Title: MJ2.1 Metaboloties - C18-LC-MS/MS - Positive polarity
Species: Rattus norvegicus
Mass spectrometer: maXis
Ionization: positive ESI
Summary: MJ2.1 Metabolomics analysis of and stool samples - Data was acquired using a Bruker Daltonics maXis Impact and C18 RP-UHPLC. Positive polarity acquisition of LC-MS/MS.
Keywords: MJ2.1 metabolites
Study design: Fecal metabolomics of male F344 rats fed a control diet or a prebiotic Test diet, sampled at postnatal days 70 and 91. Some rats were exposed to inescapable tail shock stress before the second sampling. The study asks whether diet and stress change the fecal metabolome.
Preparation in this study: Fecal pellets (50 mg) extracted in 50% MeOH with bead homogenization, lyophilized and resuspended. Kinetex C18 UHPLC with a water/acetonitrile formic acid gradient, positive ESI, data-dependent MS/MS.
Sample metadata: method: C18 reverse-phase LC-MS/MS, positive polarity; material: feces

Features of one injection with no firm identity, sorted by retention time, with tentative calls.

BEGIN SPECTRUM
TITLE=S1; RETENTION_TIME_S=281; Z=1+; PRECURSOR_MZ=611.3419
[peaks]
58.042 ... 51
68.884 ... 29
73.029 ... 367 "C3H5O2+"
73.065 ... 56 "C4H9O+"
80.054 ... 168
83.086 ... 64 "C6H11+"
87.044 ... 281 "C4H7O2+"
89.060 ... 760
102.067 ... 137
103.921 ... 29
124.081 ... 58
126.091 ... 177 "C7H12NO+"
131.070 ... 33
133.086 ... 542
166.086 ... 144 "C9H12NO2+"
168.103 ... 53 "C9H14NO2+"
175.096 ... 35
177.112 ... 234
180.102 ... 206 "C10H14NO2+"
287.137 ... 44
301.155 ... 126 "C17H21N2O3+"
318.149 ... 43 "C21H20NO2+"
343.165 ... 999 "C19H23N2O4+"
343.204 ... 52
344.169 ... 196
350.224 ... 64 "C22H28N3O+"
361.176 ... 373 "C19H25N2O5+"
408.227 ... 48 "C24H30N3O3+"
409.233 ... 54 "C21H33N2O6+"
468.249 ... 469 "C26H34N3O5+"
469.254 ... 61
485.245 ... 67 "C30H33N2O4+"
486.259 ... 888 "C26H36N3O6+"
487.262 ... 46
593.336 ... 49 "C33H45N4O6+ loss of H2O"
611.343 ... 166 "C33H47N4O7+ precursor"
END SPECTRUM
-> Ion C33H47N4O7+, likely [M+H]+ of C33H46N4O7; structure open. A better scan would help confirm this. Confidence 0.78.

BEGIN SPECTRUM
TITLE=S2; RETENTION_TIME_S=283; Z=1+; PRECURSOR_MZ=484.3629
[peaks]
67.055 ... 63 "C5H7+"
75.026 ... 138
81.070 ... 144 "C6H9+"
93.070 ... 62 "C7H9+"
95.085 ... 160 "C7H11+"
105.070 ... 51 "C8H9+"
107.085 ... 183 "C8H11+"
109.101 ... 182 "C8H13+"
111.080 ... 45 "C7H11O+"
113.096 ... 76 "C7H13O+"
119.085 ... 43 "C9H11+"
121.101 ... 73 "C9H13+"
133.101 ... 71 "C10H13+"
137.097 ... 38
145.101 ... 158 "C11H13+"
147.117 ... 115 "C11H15+"
149.132 ... 39
159.117 ... 204 "C12H15+"
161.132 ... 127 "C12H17+"
165.128 ... 39
173.133 ... 74 "C13H17+"
175.112 ... 41 "C12H15O+"
175.147 ... 50
187.148 ... 51 "C14H19+"
213.164 ... 64 "C16H21+"
253.195 ... 52 "C19H25+"
367.301 ... 70 "C26H39O+"
395.295 ... 232 "C27H39O2+ loss of H11NO4"
413.304 ... 999 "C27H41O3+ loss of H9NO3"
414.307 ... 55
429.302 ... 44
430.304 ... 52
431.315 ... 785 "C27H43O4+ loss of 2 H2O + NH3"
432.319 ... 38
449.316 ... 46
467.273 ... 246
END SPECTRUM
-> Ion C27H50NO6+, likely [M+NH4]+ of C27H46O6; structure open. Likely class: Steroids and steroid derivatives. Confidence 0.93.
Possible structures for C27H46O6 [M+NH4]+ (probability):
CC(CCC(O)C(C)C(=O)O)C1CCC2C3C(O)CC4CC(O)CCC4(C)C3CC(O)C12C (16%)
CC(CCCC(CO)C(=O)O)C1CCC2C3C(O)CC4CC(O)CCC4(C)C3CC(O)C12C (15%)
CC(CC(O)CC(C)C1CCC2C3C(O)CC4CC(O)CCC4(C)C3CC(O)C12C)C(=O)O (9%)
CC(CCCC(C)C1CCC2C3C(O)C(O)C4CC(O)CCC4(C)C3CC(O)C12C)C(=O)O (4%)
CC(CCC(O)C(C)C1CCC2C3C(O)CC4CC(O)CCC4(C)C3CC(O)C12C)C(=O)O (3%)
none of these (53%)

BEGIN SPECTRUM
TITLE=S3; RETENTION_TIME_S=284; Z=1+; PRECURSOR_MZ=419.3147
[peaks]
81.070 ... 264 "C6H9+"
93.070 ... 73 "C7H9+"
95.085 ... 279 "C7H11+"
105.070 ... 130 "C8H9+"
107.085 ... 199 "C8H11+"
109.101 ... 203 "C8H13+"
119.086 ... 167 "C9H11+"
121.065 ... 69 "C8H9O+"
121.101 ... 199 "C9H13+"
123.117 ... 66 "C9H15+"
131.085 ... 81 "C10H11+"
133.101 ... 203 "C10H13+"
135.117 ... 150 "C10H15+"
145.101 ... 189 "C11H13+"
147.117 ... 209 "C11H15+"
157.101 ... 135 "C12H13+"
159.117 ... 132 "C12H15+"
161.132 ... 77 "C12H17+"
169.101 ... 77 "C13H13+"
171.117 ... 64 "C13H15+"
173.133 ... 176 "C13H17+"
175.112 ... 138 "C12H15O+"
199.148 ... 73 "C15H19+"
201.128 ... 150 "C14H17O+"
209.133 ... 67 "C16H17+"
215.143 ... 85 "C15H19O+"
289.216 ... 74 "C19H29O2+"
341.246 ... 330 "C23H33O2+ loss of C3H10O2"
355.263 ... 523 "C24H35O2+ loss of C2H8O2"
365.246 ... 399
383.257 ... 759
384.260 ... 81
401.262 ... 111
401.311 ... 476
402.307 ... 81
419.317 ... 999 "C26H43O4+ precursor"
END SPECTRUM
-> Tentative composition C26H43O4+. Confidence 0.87.
Possible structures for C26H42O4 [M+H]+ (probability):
CCC1C(=O)C2C3CCC(C(C)CCC(=O)O)C3(C)CCC2C2(C)CCC(O)CC12 (6%)
CCOC(=O)CCC(C)C1CCC2C3CC(=O)C4CC(O)CCC4(C)C3CCC12C (in silico) (5%)
Maxacalcitol, C=C1C(=CC=C2CCCC3(C)C2CCC3C(C)OCCC(C)(C)O)CC(O)CC1O (3%)
none of these (86%)

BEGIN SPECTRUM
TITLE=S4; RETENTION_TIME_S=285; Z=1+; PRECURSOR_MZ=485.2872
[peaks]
81.070 ... 8
95.085 ... 8
107.085 ... 8
109.101 ... 8
159.116 ... 7
413.303 ... 28
414.303 ... 16
431.313 ... 23
432.317 ... 14
467.276 ... 313 "C27H40NaO5+ loss of H2O"
468.280 ... 45
485.285 ... 999 "C27H42NaO6+ precursor"
END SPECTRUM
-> Ion C27H42NaO6+, likely [M+Na]+ of C27H42O6; structure open. Confidence 0.87.

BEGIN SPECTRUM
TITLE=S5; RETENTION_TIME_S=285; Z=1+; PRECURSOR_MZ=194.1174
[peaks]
58.066 ... 158 "C3H8N+"
107.049 ... 14
111.968 ... 26
135.044 ... 489 "C8H7O2+ loss of C3H9N"
149.060 ... 11
170.973 ... 11
194.118 ... 999 "C11H16NO2+ precursor"
END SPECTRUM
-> [M]+ of C11H16NO2; best candidate, uncertain: (4-carboxyphenyl)methyl-trimethylazanium, C[N+](C)(C)Cc1ccc(C(=O)O)cc1. Confidence 0.58.
Possible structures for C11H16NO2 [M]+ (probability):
(4-carboxyphenyl)methyl-trimethylazanium, C[N+](C)(C)Cc1ccc(C(=O)O)cc1 (58%)
(3-carboxyphenyl)methyl-trimethylazanium, C[N+](C)(C)Cc1cccc(C(=O)O)c1 (6%)
none of these (36%)

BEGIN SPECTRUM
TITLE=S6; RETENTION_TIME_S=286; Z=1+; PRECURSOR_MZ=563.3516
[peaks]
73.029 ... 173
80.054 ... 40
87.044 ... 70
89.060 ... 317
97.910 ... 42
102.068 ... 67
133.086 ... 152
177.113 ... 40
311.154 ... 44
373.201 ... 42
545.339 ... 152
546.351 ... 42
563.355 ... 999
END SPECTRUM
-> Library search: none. No confident formula. Fragments with one fitting formula: 133.086 C6H13O3+, 89.060 C4H9O2+, 87.044 C4H7O2+, 73.029 C3H5O2+. Commonly read as 133.086 (polyethylene glycol unit), 89.060 (polyethylene glycol unit), though other structures fit.

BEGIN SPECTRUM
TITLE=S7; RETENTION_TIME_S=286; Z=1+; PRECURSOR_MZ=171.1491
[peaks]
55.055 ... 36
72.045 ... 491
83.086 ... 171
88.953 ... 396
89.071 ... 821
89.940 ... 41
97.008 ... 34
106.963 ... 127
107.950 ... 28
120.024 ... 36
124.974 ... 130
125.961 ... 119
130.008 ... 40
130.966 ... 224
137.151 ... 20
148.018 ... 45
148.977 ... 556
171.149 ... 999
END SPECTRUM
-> Ion formula C9H19N2O+; adduct and structure open.

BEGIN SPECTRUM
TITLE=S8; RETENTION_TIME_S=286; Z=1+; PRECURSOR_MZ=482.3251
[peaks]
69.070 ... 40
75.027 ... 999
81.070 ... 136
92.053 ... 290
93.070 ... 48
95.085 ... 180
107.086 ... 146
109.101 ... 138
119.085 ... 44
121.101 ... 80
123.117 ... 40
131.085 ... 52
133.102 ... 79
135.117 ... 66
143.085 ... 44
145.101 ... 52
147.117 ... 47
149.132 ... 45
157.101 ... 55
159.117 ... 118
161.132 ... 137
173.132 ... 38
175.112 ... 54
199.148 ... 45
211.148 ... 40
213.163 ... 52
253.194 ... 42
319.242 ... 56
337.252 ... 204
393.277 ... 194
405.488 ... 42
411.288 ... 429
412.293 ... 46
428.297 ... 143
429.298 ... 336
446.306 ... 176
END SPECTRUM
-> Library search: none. No confident formula. Fragments with one fitting formula: 161.132 C12H17+, 159.117 C12H15+, 157.101 C12H13+, 145.101 C11H13+, 135.117 C10H15+, 133.102 C10H13+, 131.085 C10H11+, 121.101 C9H13+, 109.101 C8H13+, 107.086 C8H11+, 95.085 C7H11+, 81.070 C6H9+.

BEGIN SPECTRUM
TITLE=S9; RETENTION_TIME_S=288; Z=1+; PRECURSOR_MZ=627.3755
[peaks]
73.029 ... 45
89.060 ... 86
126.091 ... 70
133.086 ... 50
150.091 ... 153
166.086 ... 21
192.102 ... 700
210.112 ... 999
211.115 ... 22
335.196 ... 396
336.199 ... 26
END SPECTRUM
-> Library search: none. No confident formula. Fragments with one fitting formula: 150.091 C9H12NO+, 133.086 C6H13O3+, 126.091 C7H12NO+, 89.060 C4H9O2+.

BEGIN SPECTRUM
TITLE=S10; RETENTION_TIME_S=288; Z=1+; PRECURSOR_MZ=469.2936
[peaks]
81.070 ... 270 "C6H9+"
93.070 ... 97 "C7H9+"
95.086 ... 247 "C7H11+"
100.076 ... 53
105.070 ... 55 "C8H9+"
107.086 ... 303 "C8H11+"
109.101 ... 282 "C8H13+"
119.086 ... 56 "C9H11+"
121.101 ... 186 "C9H13+"
133.101 ... 74 "C10H13+"
135.117 ... 87 "C10H15+"
137.097 ... 62 "C9H13O+"
145.101 ... 164 "C11H13+"
147.117 ... 65 "C11H15+"
149.133 ... 73 "C11H17+"
159.117 ... 204 "C12H15+"
161.132 ... 180 "C12H17+"
173.133 ... 62 "C13H17+"
175.148 ... 78 "C13H19+"
185.132 ... 71 "C14H17+"
199.149 ... 73 "C15H19+"
201.164 ... 62 "C15H21+"
253.197 ... 55
255.208 ... 57
336.821 ... 53
349.796 ... 55
355.263 ... 211 "C24H35O2+"
381.317 ... 86
397.311 ... 66 "C27H41O2+ loss of C2O3"
399.327 ... 83
428.262 ... 90
433.310 ... 51
447.244 ... 51
465.255 ... 289
466.257 ... 73
469.293 ... 999 "C29H41O5+ precursor"
END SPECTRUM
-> Tentative composition C29H41O5+. Confidence 0.55.

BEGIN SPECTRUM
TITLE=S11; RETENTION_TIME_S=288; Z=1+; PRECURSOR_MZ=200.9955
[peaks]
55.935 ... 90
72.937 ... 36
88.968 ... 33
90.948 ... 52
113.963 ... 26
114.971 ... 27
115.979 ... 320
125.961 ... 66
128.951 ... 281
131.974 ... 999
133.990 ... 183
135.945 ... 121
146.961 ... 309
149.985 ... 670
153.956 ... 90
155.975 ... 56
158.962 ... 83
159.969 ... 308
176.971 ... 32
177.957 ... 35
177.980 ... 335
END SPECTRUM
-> Likely inorganic or metal-containing ion. Confidence 0.80.

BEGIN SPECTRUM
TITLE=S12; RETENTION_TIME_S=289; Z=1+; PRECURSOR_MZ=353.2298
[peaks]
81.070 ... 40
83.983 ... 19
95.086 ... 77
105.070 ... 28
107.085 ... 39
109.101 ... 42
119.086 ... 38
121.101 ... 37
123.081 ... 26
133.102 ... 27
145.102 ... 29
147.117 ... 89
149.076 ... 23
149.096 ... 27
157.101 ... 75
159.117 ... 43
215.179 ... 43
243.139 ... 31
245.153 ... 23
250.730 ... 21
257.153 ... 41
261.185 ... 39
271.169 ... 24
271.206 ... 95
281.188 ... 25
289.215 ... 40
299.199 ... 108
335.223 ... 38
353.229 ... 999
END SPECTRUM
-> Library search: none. No confident formula. Losses from the precursor: 3 H2O to 299.199, CH2O2 + H2O to 289.215. Fragments with one fitting formula: 159.117 C12H15+, 157.101 C12H13+, 149.096 C10H13O+, 147.117 C11H15+, 133.102 C10H13+, 123.081 C8H11O+, 121.101 C9H13+, 119.086 C9H11+, 109.101 C8H13+, 107.085 C8H11+, 105.070 C8H9+, 95.086 C7H11+, 81.070 C6H9+.

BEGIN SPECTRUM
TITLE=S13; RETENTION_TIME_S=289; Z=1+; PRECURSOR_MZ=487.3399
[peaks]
81.070 ... 170 "C6H9+"
93.070 ... 76 "C7H9+"
95.085 ... 191 "C7H11+"
107.085 ... 74 "C8H11+"
109.101 ... 251 "C8H13+"
119.086 ... 93 "C9H11+"
121.101 ... 276 "C9H13+"
133.101 ... 97 "C10H13+"
135.081 ... 79 "C9H11O+"
135.116 ... 76 "C10H15+"
145.101 ... 78 "C11H13+"
147.117 ... 55 "C11H15+"
149.096 ... 73 "C10H13O+"
157.102 ... 60 "C12H13+"
159.117 ... 108 "C12H15+"
161.096 ... 55 "C11H13O+"
161.133 ... 55 "C12H17+"
169.101 ... 81 "C13H13+"
173.132 ... 54 "C13H17+"
175.148 ... 77 "C13H19+"
183.117 ... 95 "C14H15+"
189.164 ... 95 "C14H21+"
201.164 ... 63 "C15H21+"
217.159 ... 74 "C15H21O+"
224.748 ... 58
235.170 ... 70 "C15H23O2+"
369.240 ... 174
409.275 ... 491 "C27H37O3+ loss of C3H10O2"
410.277 ... 197
427.246 ... 578
428.250 ... 466
445.257 ... 323
446.259 ... 184
465.251 ... 72
469.287 ... 184
487.344 ... 999 "C30H47O5+ precursor"
END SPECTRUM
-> Ion formula C30H47O5+; adduct and structure open. A better scan would help confirm this. Confidence 0.91.

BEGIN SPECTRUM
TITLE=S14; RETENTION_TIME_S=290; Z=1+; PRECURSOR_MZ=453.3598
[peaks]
81.070 ... 371 "C6H9+"
83.049 ... 127 "C5H7O+"
85.065 ... 402 "C5H9O+"
93.070 ... 243 "C7H9+"
95.085 ... 381 "C7H11+"
101.060 ... 397 "C5H9O2+"
105.070 ... 218 "C8H9+"
107.086 ... 364 "C8H11+"
109.101 ... 556 "C8H13+"
119.085 ... 262 "C9H11+"
121.101 ... 369 "C9H13+"
123.117 ... 230 "C9H15+"
125.096 ... 834 "C8H13O+"
133.101 ... 294 "C10H13+"
135.117 ... 267 "C10H15+"
145.101 ... 347 "C11H13+"
147.117 ... 335 "C11H15+"
149.133 ... 256 "C11H17+"
157.101 ... 197 "C12H13+"
159.117 ... 312 "C12H15+"
161.133 ... 254 "C12H17+"
173.132 ... 118 "C13H17+"
175.148 ... 115 "C13H19+"
185.132 ... 107 "C14H17+"
201.164 ... 128 "C15H21+"
213.164 ... 235 "C16H21+"
215.179 ... 249 "C16H23+"
227.180 ... 115 "C17H23+"
253.196 ... 454
271.206 ... 229
281.226 ... 281
283.241 ... 437
381.316 ... 999 "C27H41O+ loss of H8O4"
382.320 ... 113
399.329 ... 511
417.336 ... 111 "C27H45O3+ loss of 2 H2O"
END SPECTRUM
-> [M+H]+ of C27H48O5; a weak lead is 5beta-Bufol, CC(CCCC(C)(O)CO)C1CCC2C3C(O)CC4CC(O)CCC4(C)C3CC(O)C12C or something close to it. Likely class: Steroids and steroid derivatives. Confidence 0.56.

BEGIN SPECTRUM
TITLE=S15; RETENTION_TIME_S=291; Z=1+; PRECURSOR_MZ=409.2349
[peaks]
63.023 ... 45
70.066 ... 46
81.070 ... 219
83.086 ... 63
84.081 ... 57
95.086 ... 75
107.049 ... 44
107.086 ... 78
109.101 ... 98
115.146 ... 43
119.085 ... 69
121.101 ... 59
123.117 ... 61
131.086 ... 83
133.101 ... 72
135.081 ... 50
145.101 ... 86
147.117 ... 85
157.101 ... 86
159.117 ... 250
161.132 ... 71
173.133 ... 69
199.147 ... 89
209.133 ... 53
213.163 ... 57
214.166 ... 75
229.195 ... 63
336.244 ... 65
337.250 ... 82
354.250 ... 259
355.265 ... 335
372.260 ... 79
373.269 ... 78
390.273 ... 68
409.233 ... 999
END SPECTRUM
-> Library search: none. No confident formula. Fragments with one fitting formula: 173.133 C13H17+, 161.132 C12H17+, 159.117 C12H15+, 157.101 C12H13+, 147.117 C11H15+, 145.101 C11H13+, 135.081 C9H11O+, 133.101 C10H13+, 131.086 C10H11+, 123.117 C9H15+, 121.101 C9H13+, 119.085 C9H11+, 109.101 C8H13+, 107.086 C8H11+, 107.049 C7H7O+, 95.086 C7H11+, 84.081 C5H10N+, 83.086 C6H11+, 81.070 C6H9+, 70.066 C4H8N+, 63.023 C5H3+. Commonly read as 84.081 (lysine or pipecolate immonium), though other structures fit.

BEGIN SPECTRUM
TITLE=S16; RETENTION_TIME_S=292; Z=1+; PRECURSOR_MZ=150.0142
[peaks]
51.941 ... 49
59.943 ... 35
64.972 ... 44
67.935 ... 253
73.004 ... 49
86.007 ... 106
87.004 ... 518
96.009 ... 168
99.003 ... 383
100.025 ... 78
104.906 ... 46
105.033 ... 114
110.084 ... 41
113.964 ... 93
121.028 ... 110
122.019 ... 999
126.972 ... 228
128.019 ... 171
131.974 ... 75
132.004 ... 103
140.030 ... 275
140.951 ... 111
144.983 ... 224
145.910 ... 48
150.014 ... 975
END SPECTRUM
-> Reads as magnesium adduct ion (MgC4H7O3Na+). Confidence 0.51.
